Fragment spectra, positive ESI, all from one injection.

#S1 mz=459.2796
strong (>30%): 89.0597 [C4H9O2+ from *CCOCCO] 103.0389 [C4H7O3+] 133.0858
medium (5-30%): 87.0441 [C4H7O2+] 147.0649 [C6H11O4+] 177.1123 [C8H17O4+ from *CCOCCOCCOCCO]
weak (<5%): 99.0440 107.0697 131.0698
Annotation: Likely decaethylene glycol, OCCOCCOCCOCCOCCOCCOCCOCCOCCOCCO (C20H42O11, [M+H]+). Class: Organooxygen compounds. Confidence 0.78. It comes off at 155 s.
Candidates for C20H42O11 [M+H]+, with the chance of each: decaethylene glycol, OCCOCCOCCOCCOCCOCCOCCOCCOCCOCCO (78%); not listed (22%)

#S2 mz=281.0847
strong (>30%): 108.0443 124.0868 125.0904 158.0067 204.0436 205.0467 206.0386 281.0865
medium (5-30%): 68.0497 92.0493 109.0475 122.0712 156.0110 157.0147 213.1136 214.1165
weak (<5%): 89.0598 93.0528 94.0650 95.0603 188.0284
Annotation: Small ions: 124.0868 C6H10N3+, 122.0712 C6H8N3+, 68.0497 C4H6N+. It comes off at 143 s.

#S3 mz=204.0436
strong (>30%): 73.0287 [C3H5O2+] 204.0442 [C6H10N3O3S+ (precursor)]
medium (5-30%): 93.0700 97.0283 [C5H5O2+] 109.9887 117.0541 [C5H9O3+ (loss of CHN3S)] 136.0615
weak (<5%): 69.0330 [C4H5O+]
Annotation: C6H10N3O3S+; most likely C6H9N3O3S as [M+H]+. No structure assigned. A better scan would help confirm this. Confidence 0.78. It comes off at 146 s.

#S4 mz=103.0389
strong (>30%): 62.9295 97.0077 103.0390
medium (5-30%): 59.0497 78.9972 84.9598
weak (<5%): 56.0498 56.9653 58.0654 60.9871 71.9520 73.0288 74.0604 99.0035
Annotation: C4H7O3+; most likely C4H6O3 as [M+H]+. No structure assigned. Some main peaks are unassigned, so the spectrum may be mixed. It comes off at 133 s.

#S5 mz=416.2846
strong (>30%): 89.0597 [C4H9O2+] 133.0857
medium (5-30%): 103.0389 [C4H7O3+] 177.1121 [C8H17O4+] 371.2272 [C16H35O9+ (loss of C2H7N)] 416.2839 [C18H42NO9+ (precursor)]
weak (<5%): 87.0439 [C4H7O2+] 134.0891 221.1380 283.1746 327.2009 372.2306
Annotation: C18H42NO9+; most likely C18H38O9 as [M+NH4]+. No structure assigned. Class: Organooxygen compounds. Confidence 0.84. It comes off at 148 s.
Candidates for C18H38O9 [M+NH4]+, with the chance of each: 3,6,9,12,15,18,21,24-octaoxahexacosan-1-ol, CCOCCOCCOCCOCCOCCOCCOCCOCCO (41%); not listed (59%)

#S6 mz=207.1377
strong (>30%): 207.1376 [C13H19O2+ (precursor)]
medium (5-30%): 59.0496 [C3H7O+] 83.0228 87.0440 [C4H7O2+] 149.0961 [C10H13O+ (loss of C3H6O)] 161.0968 [C11H13O+ (loss of C2H6O)] 198.1159
Annotation: C13H19O2+; most likely C13H18O2 as [M+H]+. No structure assigned. Confidence 0.75. It comes off at 153 s.
Candidates for C13H18O2 [M+H]+, with the chance of each: 2,2,5-trimethyl-5-phenyl-1,3-dioxane, CC1(C)OCC(C)(c2ccccc2)CO1 (6%); 4-methyl-2-[1-(2-methylphenyl)ethyl]-1,3-dioxolane, Cc1ccccc1C(C)C1OCC(C)O1 (5%); 2-(2,4-dimethylphenyl)-2-methyl-1,3-dioxane, Cc1ccc(C2(C)OCCCO2)c(C)c1 (3%); not listed (86%)

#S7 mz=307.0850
strong (>30%): 73.0286 [C3H5O2+] 87.0440 [C4H7O2+] 124.0868 [C6H10N3+ from *Nc1nc(C)cc(C)n1] 204.0435 [C6H10N3O3S+] 307.0851 [C13H15N4O3S+ (precursor)]
medium (5-30%): 93.0335 [C6H5O+] 120.0442 [C7H6NO+ from *c1ccc(NC=O)cc1] 123.0790 [C6H9N3+•] 136.0391 [C7H6NO2+] 148.0502 [C7H6N3O+] 184.0062 [C7H6NO3S+ from *S(=O)(=O)c1ccc(NC=O)cc1] 241.1080 [C13H13N4O+ (loss of H2O2S)]
weak (<5%): 59.0495 65.0389 [C5H5+] 73.0647 89.0596 95.0601 108.0443 [C6H6NO+] 113.0600 122.0711 [C6H8N3+ from *Nc1nc(C)cc(C)n1] 131.0701 [C6H11O3+] 138.0548
Annotation: Likely Cc1cc(C)nc(NS(=O)(=O)c2ccc(NC=O)cc2)n1 (C13H14N4O3S, [M+H]+). Class: Benzene and substituted derivatives. Confidence 0.70. It comes off at 143 s.
Candidates for C13H14N4O3S [M+H]+, with the chance of each: Cc1cc(C)nc(NS(=O)(=O)c2ccc(NC=O)cc2)n1 (70%); not listed (30%)

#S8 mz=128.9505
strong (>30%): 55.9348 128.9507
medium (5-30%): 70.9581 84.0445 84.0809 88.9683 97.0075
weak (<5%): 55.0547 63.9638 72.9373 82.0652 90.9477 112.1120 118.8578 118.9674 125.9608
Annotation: Likely inorganic or metal-containing ion. Confidence 0.80. It comes off at 155 s.

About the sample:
Species: Homo sapiens
Acquired on: Q Exactive
Time: visit 2
Method: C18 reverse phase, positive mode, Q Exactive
Extract: ethanol-water (9:1)
Material: stool
Treatment: baseline (normal sleep)
Dataset: ONR Primary - Stool
